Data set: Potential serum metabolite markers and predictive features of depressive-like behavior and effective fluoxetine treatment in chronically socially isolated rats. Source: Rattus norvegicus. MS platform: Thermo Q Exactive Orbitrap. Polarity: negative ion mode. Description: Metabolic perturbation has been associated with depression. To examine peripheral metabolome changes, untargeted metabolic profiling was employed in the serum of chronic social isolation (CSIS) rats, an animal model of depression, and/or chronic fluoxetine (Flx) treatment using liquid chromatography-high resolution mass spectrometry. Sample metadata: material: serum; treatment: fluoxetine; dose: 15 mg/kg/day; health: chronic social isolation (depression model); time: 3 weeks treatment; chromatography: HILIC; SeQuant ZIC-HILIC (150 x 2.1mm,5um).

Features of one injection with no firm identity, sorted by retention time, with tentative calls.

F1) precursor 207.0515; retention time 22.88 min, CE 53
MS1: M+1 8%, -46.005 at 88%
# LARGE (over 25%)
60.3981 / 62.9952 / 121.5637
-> Tentative composition C8H7N4O3-. Another ion of the same compound would help confirm this. Some main peaks are unassigned, so the spectrum may be mixed.

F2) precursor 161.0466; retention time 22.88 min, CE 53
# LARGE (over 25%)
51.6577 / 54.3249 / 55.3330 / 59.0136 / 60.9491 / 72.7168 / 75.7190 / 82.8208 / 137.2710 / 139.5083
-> Tentative composition C7H5N4O-. This scan alone may not settle the call. Some main peaks are unassigned, so the spectrum may be mixed. The spectrum may be mixed.

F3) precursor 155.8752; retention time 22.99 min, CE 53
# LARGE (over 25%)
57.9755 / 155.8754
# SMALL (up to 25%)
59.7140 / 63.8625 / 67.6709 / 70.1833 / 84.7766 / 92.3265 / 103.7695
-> Reads as inorganic or metal-containing ion. This scan alone may not settle the call.

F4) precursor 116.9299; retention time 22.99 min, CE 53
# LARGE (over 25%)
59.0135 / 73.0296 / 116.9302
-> Reads as inorganic or metal-containing ion. This scan alone may not settle the call. The spectrum may be mixed.

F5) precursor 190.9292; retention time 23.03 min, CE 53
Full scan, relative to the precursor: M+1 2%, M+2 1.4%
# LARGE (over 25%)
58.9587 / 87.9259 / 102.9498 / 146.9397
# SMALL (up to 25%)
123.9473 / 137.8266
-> Reads as inorganic or metal-containing ion.

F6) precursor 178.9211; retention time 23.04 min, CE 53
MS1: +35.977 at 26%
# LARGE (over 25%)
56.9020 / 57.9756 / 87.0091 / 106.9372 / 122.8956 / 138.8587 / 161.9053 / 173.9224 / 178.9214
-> Reads as inorganic or metal-containing ion. This scan alone may not settle the call.

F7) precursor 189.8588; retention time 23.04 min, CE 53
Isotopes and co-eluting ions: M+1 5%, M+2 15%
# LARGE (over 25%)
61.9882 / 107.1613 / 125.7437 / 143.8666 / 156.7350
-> Reads as inorganic or metal-containing ion. This scan alone may not settle the call.

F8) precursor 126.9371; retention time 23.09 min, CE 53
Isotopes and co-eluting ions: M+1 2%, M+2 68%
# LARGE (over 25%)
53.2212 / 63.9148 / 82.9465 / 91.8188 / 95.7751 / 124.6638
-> Reads as inorganic or metal-containing ion. This scan alone may not settle the call.
